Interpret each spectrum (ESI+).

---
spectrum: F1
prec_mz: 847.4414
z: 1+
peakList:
  70.0655: 100  # C4H8N+
  126.0552: 54  # C6H8NO2+
  138.0553: 10  # C7H8NO2+
  187.1441: 9  # C9H19N2O2+
  204.0865: 22  # C8H14NO5+
  212.1029: 89  # C9H14N3O3+
  266.1495: 13  # C13H20N3O3+
  311.1731: 19
  415.1823: 9
  430.2307: 8
Assignment: Ion C36H63N8O15+, likely [M+H]+ of C36H62N8O15; structure open. It comes off at 2.5 min.

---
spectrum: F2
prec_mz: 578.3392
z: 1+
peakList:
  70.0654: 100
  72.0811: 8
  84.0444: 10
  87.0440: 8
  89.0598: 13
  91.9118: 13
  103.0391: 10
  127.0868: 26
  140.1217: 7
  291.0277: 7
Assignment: By mass alone: 127.0868 C6H11N2O+, 103.0391 C4H7O3+, 89.0598 C4H9O2+, 87.0440 C4H7O2+, 84.0444 C4H6NO+, 72.0811 C4H10N+, 70.0654 C4H8N+. No formula scored well. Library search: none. It comes off at 3.0 min.

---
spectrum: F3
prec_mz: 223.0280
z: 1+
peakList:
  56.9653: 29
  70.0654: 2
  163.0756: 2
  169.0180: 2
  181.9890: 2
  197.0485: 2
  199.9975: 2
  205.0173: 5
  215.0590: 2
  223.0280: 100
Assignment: Probably not a sample metabolite as such: calcium adduct ion, CaC9H11O4+. It comes off at 2.4 min.

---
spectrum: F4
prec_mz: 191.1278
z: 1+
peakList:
  59.0497: 28  # C3H7O+ (C6H12O3 lost)
  87.0442: 10  # C4H7O2+ (C5H12O2 lost)
  89.0598: 100  # C4H9O2+ (C5H10O2 lost)
  102.0371: 4
  103.0212: 16
  114.0551: 30
  120.0479: 19
  133.0861: 21  # C6H13O3+ (C3H6O lost)
  145.1012: 7
  149.0741: 14
Assignment: Ion C9H19O4+, likely [M+H]+ of C9H18O4; structure open. It comes off at 2.4 min.
Structure candidates for C9H18O4 [M+H]+, most likely first: 1,4,7,10-tetraoxacyclotridecane, C1COCCOCCOCCOC1, p=0.06 | 2,2-dimethyl-1,3,6,9-tetraoxacycloundecane, CC1(C)OCCOCCOCCO1, p=0.04 | other, p=0.90

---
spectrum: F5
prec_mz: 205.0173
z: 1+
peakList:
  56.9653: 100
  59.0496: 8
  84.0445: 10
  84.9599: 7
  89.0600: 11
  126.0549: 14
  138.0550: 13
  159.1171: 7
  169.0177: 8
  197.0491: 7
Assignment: Probably not a sample metabolite as such: calcium adduct ion, CaC9H9O3+. A better scan would help confirm this. It comes off at 2.4 min.

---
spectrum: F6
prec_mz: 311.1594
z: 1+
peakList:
  55.0548: 5  # C4H7+
  59.0497: 4  # C3H7O+
  70.0655: 11  # C4H8N+
  83.0492: 2  # C5H7O+
  89.0598: 5  # C4H9O2+
  101.0598: 9  # C5H9O2+
  103.0392: 8  # C4H7O3+
  193.0972: 5  # C10H13N2O2+ (C5H10O3 lost)
  211.1080: 22  # C10H15N2O3+ (C5H8O2 lost)
  311.1598: 100  # precursor
Assignment: Tentative composition C15H23N2O5+. A better scan would help confirm this. It comes off at 2.3 min.

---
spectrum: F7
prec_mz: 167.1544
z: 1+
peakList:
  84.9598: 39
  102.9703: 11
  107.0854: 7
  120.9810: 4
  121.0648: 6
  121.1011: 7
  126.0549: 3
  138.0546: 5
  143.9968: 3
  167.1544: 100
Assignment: Ion formula C10H19N2+; adduct and structure open. A better scan would help confirm this. It comes off at 2.5 min.

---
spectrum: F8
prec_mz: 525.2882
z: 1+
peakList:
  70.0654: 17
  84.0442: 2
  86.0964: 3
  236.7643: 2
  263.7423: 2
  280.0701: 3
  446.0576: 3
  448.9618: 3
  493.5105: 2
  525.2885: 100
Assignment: By mass alone: 86.0964 C5H12N+, 84.0442 C4H6NO+, 70.0654 C4H8N+. No formula scored well. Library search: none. It comes off at 2.9 min.

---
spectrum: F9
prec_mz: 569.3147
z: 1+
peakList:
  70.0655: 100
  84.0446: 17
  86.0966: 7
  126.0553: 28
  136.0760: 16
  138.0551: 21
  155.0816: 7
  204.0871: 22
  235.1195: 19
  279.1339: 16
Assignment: By mass alone: 155.0816 C7H11N2O2+, 138.0551 C7H8NO2+, 136.0760 C8H10NO+, 126.0553 C6H8NO2+, 86.0966 C5H12N+, 84.0446 C4H6NO+, 70.0655 C4H8N+. No formula scored well. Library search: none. It comes off at 3.0 min.

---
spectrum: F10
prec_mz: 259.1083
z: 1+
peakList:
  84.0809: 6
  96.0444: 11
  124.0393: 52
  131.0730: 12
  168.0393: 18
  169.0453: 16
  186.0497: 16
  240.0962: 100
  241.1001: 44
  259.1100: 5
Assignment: Ion formula C14H15N2O3+; adduct and structure open. A better scan would help confirm this. Some main peaks are unassigned, so the spectrum may be mixed. It comes off at 2.8 min.

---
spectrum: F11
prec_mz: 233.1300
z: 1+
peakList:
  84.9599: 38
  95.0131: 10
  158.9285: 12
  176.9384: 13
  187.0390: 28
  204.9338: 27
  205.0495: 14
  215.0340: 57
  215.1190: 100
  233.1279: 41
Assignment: Tentative composition C13H17N2O2+. It comes off at 3.0 min.

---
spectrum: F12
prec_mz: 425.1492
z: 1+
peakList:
  70.0655: 36  # C4H8N+
  75.0443: 55  # C3H7O2+
  94.0652: 22  # C6H8N+
  108.0445: 47  # C6H6NO+
  124.0393: 36  # C6H6NO2+
  124.0872: 41  # C6H10N3+
  156.0118: 39  # C6H6NO2S+
  204.0439: 83
  302.0699: 19  # C12H16NO6S+ (C6H9N3 lost)
  425.1487: 100  # precursor
Assignment: Tentative composition C18H25N4O6S+. It comes off at 2.3 min.
Structure candidates for C18H24N4O6S [M+H]+, most likely first: Cc1cc(C)nc(NS(=O)(=O)c2ccc(NC3OC(C)C(O)C(O)C3O)cc2)n1 (in silico), p=0.16 | other, p=0.84

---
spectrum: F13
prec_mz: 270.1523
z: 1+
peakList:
  101.9651: 5  # C2NO2S+ (C12H24 lost)
  186.9856: 6
  196.0791: 100  # C10H14NOS+ (C4H10O lost)
  197.0954: 5
  238.1796: 7  # C14H24NO2+ (S lost)
  267.2686: 7
  270.1521: 11  # precursor
Assignment: Ion C14H24NO2S+, likely [M+H]+ of C14H23NO2S; structure open. It comes off at 2.9 min.

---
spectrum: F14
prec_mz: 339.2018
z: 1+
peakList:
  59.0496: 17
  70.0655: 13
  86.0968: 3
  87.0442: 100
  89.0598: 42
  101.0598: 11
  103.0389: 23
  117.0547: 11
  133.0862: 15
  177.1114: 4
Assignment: By mass alone: 133.0862 C6H13O3+, 117.0547 C5H9O3+, 103.0389 C4H7O3+, 101.0598 C5H9O2+, 89.0598 C4H9O2+, 87.0442 C4H7O2+, 70.0655 C4H8N+, 59.0496 C3H7O+. Candidate ion formulas, none certain: C16H27N4O4+, score 0.08. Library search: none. It comes off at 3.0 min.

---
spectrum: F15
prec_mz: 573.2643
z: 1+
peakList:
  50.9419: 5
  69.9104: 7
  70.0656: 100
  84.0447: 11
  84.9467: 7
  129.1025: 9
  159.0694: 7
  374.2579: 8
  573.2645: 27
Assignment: By mass alone: 129.1025 C6H13N2O+, 84.0447 C4H6NO+, 70.0656 C4H8N+. No formula scored well. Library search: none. It comes off at 2.7 min.

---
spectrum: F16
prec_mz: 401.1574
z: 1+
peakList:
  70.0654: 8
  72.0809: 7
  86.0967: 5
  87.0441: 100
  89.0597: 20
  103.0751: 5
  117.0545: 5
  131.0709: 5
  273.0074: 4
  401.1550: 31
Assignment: By mass alone: 131.0709 C6H11O3+, 89.0597 C4H9O2+, 87.0441 C4H7O2+, 86.0967 C5H12N+, 72.0809 C4H10N+, 70.0654 C4H8N+. No formula scored well. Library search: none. It comes off at 3.1 min.

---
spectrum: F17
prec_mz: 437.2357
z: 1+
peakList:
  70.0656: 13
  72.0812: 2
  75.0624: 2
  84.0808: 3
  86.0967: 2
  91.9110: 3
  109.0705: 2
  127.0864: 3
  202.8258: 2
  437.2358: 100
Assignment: By mass alone: 86.0967 C5H12N+, 84.0808 C5H10N+, 72.0812 C4H10N+, 70.0656 C4H8N+. No formula scored well. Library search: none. It comes off at 2.6 min.

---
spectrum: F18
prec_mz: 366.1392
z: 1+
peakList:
  70.0655: 88  # C4H8N+
  84.0810: 8  # C5H10N+
  86.0966: 13  # C5H12N+
  98.0600: 7  # C5H8NO+
  126.0549: 36  # C6H8NO2+
  138.0550: 100  # C7H8NO2+
  144.0651: 14  # C6H10NO3+
  168.0661: 31  # C8H10NO3+ (C6H14O7 lost)
  186.0758: 28  # C8H12NO4+ (C6H12O6 lost)
  204.0869: 33  # C8H14NO5+ (C6H10O5 lost)
Assignment: [M+H-H2O]+ of C14H25NO11; a weak lead is Gal.beta.1-4GlcNAc, CC(=O)NC1C(O)OC(CO)C(OC2OC(CO)C(O)C(O)C2O)C1O or something close to it. Class: Organooxygen compounds. It comes off at 2.3 min.
Structure candidates for C14H25NO11 [M+H-H2O]+, most likely first: Gal.beta.1-4GlcNAc, CC(=O)NC1C(O)OC(CO)C(OC2OC(CO)C(O)C(O)C2O)C1O, p=0.62 | Glycan Lacto-N-biose, CC(=O)NC1C(O)OC(CO)C(O)C1OC1OC(CO)C(O)C(O)C1O, p=0.06 | other, p=0.32

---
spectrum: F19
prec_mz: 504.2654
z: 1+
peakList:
  70.0655: 100  # C4H8N+
  86.0967: 24  # C5H12N+
  98.0600: 28  # C5H8NO+
  126.0550: 36  # C6H8NO2+
  173.1290: 25  # C8H17N2O2+
  187.1077: 27  # C8H15N2O3+
  195.1133: 23  # C10H15N2O2+
  213.1236: 71  # C10H17N2O3+
  215.1035: 16  # C9H15N2O4+
  310.1758: 41  # C15H24N3O4+ (C6H14N2O5 lost)
Assignment: Tentative composition C21H38N5O9+. A better scan would help confirm this. It comes off at 2.4 min.

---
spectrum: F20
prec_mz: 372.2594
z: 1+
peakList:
  70.0654: 41
  72.0811: 14
  86.0963: 7
  89.0598: 100  # C4H9O2+
  110.0713: 7
  129.1022: 6
  133.0859: 93  # C6H13O3+
  177.1123: 25  # C8H17O4+ (C8H21NO4 lost)
  327.2018: 77  # C14H31O8+ (C2H7N lost)
  372.2601: 7  # precursor
Assignment: Tentative composition C16H38NO8+. Class: Organooxygen compounds. It comes off at 2.3 min.

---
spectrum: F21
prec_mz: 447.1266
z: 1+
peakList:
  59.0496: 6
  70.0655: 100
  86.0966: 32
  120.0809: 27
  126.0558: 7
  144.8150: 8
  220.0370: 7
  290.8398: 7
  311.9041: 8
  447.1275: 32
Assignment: By mass alone: 126.0558 C6H8NO2+, 120.0809 C8H10N+, 86.0966 C5H12N+, 70.0655 C4H8N+, 59.0496 C3H7O+. Candidate ion formulas, none certain: C17H23N2O12+, score 0.15. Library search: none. It comes off at 3.0 min.

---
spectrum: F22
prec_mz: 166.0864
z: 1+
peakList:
  84.9599: 30
  102.9702: 5
  107.0857: 3
  119.0852: 3
  120.0809: 22  # C8H10N+ (CH2O2 lost)
  121.0647: 3
  124.0758: 83  # C7H10NO+ (C2H2O lost)
  142.9670: 20
  148.0758: 3
  166.0862: 100  # precursor
Assignment: Likely Methacetin, COc1ccc(NC(C)=O)cc1 (C9H11NO2, [M+H]+). Class: Benzene and substituted derivatives. It comes off at 2.5 min.
Structure candidates for C9H11NO2 [M+H]+, most likely first: Methacetin, COc1ccc(NC(C)=O)cc1, p=0.72 | N-(3-methoxyphenyl)acetamide, COc1cccc(NC(C)=O)c1, p=0.03 | other, p=0.25

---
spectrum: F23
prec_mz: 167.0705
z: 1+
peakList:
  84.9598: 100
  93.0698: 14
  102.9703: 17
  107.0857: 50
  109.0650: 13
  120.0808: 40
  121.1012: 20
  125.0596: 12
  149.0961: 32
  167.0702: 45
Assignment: Precursor loses C2H2O to 125.0596, C2H2O3 to 93.0698. By mass alone: 109.0650 C7H9O+, 107.0857 C8H11+, 93.0698 C7H9+. No formula scored well. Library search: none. It comes off at 2.7 min.

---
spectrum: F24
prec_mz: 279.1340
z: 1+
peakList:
  70.0655: 100  # C4H8N+
  96.8651: 2
  108.0444: 3
  110.0717: 5
  120.0808: 12  # C8H10N+ (C6H9NO4 lost)
  124.0870: 14
  156.0117: 12
  172.1126: 2
  204.0440: 32
  279.1355: 15  # precursor
Assignment: Likely prolyltyrosine, O=C(O)C(Cc1ccc(O)cc1)NC(=O)C1CCCN1 or a close isomer (C14H18N2O4, [M+H]+). It comes off at 2.9 min.
Structure candidates for C14H18N2O4 [M+H]+, most likely first: prolyltyrosine, O=C(O)C(Cc1ccc(O)cc1)NC(=O)C1CCCN1, p=0.72 | other, p=0.28

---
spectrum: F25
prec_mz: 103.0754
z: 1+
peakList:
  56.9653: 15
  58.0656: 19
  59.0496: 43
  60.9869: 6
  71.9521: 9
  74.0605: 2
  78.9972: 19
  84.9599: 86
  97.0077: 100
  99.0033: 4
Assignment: Ion formula C5H11O2+; adduct and structure open. Some main peaks are unassigned, so the spectrum may be mixed. It comes off at 2.4 min.

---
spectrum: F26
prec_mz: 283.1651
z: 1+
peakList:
  70.0655: 10  # C4H8N+
  87.0443: 5  # C4H7O2+ (C10H16N2O2 lost)
  89.0599: 11
  138.0551: 4  # C7H8NO2+ (C7H15NO2 lost)
  177.1389: 9  # C11H17N2+ (C3H6O4 lost)
  223.1111: 7
  247.1447: 41  # C14H19N2O2+ (2 H2O lost)
  265.1549: 34  # C14H21N2O3+ (H2O lost)
  267.1000: 41
  283.1655: 100  # precursor
Assignment: Ion C14H23N2O4+, likely [M+H]+ of C14H22N2O4; structure open. It comes off at 2.4 min.

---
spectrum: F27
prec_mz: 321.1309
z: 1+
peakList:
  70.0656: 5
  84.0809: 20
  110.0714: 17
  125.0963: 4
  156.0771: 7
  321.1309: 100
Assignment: By mass alone: 125.0963 C8H13O+, 110.0714 C5H8N3+, 84.0809 C5H10N+, 70.0656 C4H8N+. Candidate ion formulas, none certain: C13H17N6O4+, score 0.48. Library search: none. It comes off at 3.1 min.

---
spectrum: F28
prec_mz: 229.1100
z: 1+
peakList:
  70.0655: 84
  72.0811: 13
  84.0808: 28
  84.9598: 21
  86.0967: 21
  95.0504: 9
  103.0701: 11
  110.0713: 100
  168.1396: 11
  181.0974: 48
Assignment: By mass alone: 110.0713 C5H8N3+, 86.0967 C5H12N+, 84.0808 C5H10N+, 72.0811 C4H10N+, 70.0655 C4H8N+. No formula scored well. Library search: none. It comes off at 2.1 min.

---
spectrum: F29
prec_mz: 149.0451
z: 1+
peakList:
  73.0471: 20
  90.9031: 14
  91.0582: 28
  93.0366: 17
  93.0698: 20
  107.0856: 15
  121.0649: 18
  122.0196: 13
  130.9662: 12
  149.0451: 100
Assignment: No formula scored well. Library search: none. It comes off at 2.9 min.

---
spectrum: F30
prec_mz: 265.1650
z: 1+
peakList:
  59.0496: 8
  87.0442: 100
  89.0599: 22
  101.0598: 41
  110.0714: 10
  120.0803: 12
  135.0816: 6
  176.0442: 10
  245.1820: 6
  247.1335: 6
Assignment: Candidate ion formulas, none certain: C12H25O6+, score 0.68; C13H21N4O2+, score 0.20. The first would be C12H24O6 as [M+H]+. Assuming C12H25O6+: fragment formulas: 101.0598 C5H9O2+, 89.0599 C4H9O2+, 87.0442 C4H7O2+, 59.0496 C3H7O+. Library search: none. It comes off at 2.9 min.

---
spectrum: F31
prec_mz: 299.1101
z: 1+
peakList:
  70.0655: 2
  103.0123: 1
  110.0713: 3
  127.0369: 2  # C4H8NaO3+ (C8H12O4 lost)
  132.0357: 1
  195.0628: 28  # C8H12NaO4+ (C4H8O3 lost)
  213.0734: 38  # C8H14NaO5+ (C4H6O2 lost)
  225.2132: 1
  294.9732: 1
  299.1098: 100  # precursor
Assignment: Likely 3R-[3R-(3R-Hydroxybutyryloxy)-butyryloxy)buteric acid, CC(O)CC(=O)OC(C)CC(=O)OC(C)CC(=O)O (C12H20O7, [M+Na]+). It comes off at 3.1 min.
Structure candidates for C12H20O7 [M+Na]+, most likely first: 3R-[3R-(3R-Hydroxybutyryloxy)-butyryloxy)buteric acid, CC(O)CC(=O)OC(C)CC(=O)OC(C)CC(=O)O, p=0.70 | other, p=0.30

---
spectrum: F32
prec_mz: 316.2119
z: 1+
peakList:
  55.0547: 5  # C4H7+
  100.0758: 16  # C5H10NO+
  101.0599: 12  # C5H9O2+
  126.0914: 7  # C7H12NO+ (C9H18O4 lost)
  130.0863: 8  # C6H12NO2+ (C10H18O3 lost)
  154.0862: 7  # C8H12NO2+ (C8H18O3 lost)
  198.1490: 6  # C11H20NO2+ (C5H10O3 lost)
  280.1894: 12
  298.2023: 12  # C16H28NO4+ (H2O lost)
  316.2118: 100  # precursor
Assignment: Ion C16H30NO5+, likely [M+H]+ of C16H29NO5; structure open. It comes off at 2.8 min.

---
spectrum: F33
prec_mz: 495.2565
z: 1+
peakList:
  70.0655: 100  # C4H8N+
  84.0809: 4  # C5H10N+
  115.0869: 8  # C5H11N2O+
  116.0708: 8  # C5H10NO2+
  127.0867: 19  # C6H11N2O+
  129.1022: 4
  155.0811: 16  # C7H11N2O2+
  213.1242: 15  # C10H17N2O3+
  226.1191: 9  # C10H16N3O3+
  270.1455: 4  # C12H20N3O4+
Assignment: [M+H]+ of C22H34N6O7; a weak lead is CC(NC(=O)C1CCCN1C(=O)CN)C(=O)NCC(=O)N1CCCC1C(=O)N1CCCC1C(=O)O or something close to it. It comes off at 2.2 min.
Structure candidates for C22H34N6O7 [M+H]+, most likely first: CC(NC(=O)C1CCCN1C(=O)CN)C(=O)NCC(=O)N1CCCC1C(=O)N1CCCC1C(=O)O, p=0.66 | other, p=0.34

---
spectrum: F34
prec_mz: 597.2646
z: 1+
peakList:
  70.0655: 100  # C4H8N+
  126.0549: 8  # C6H8NO2+
  127.0869: 18  # C6H11N2O+
  129.1021: 14  # C6H13N2O+
  155.0817: 8  # C7H11N2O2+
  244.1293: 6  # C10H18N3O4+
  306.1104: 5  # C17H17NNaO3+
  403.1583: 6
  500.2123: 7
  597.2654: 43  # precursor
Assignment: Ion C27H38N6NaO8+, likely [M+Na]+ of C27H38N6O8; structure open. This ion alone may not settle the call. It comes off at 2.2 min.

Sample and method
Organism: Homo sapiens
Mass spectrometer: Q Exactive
Extract: 80% methanol
Time: waking
Material: saliva
Title: SEED - Saliva Dataset
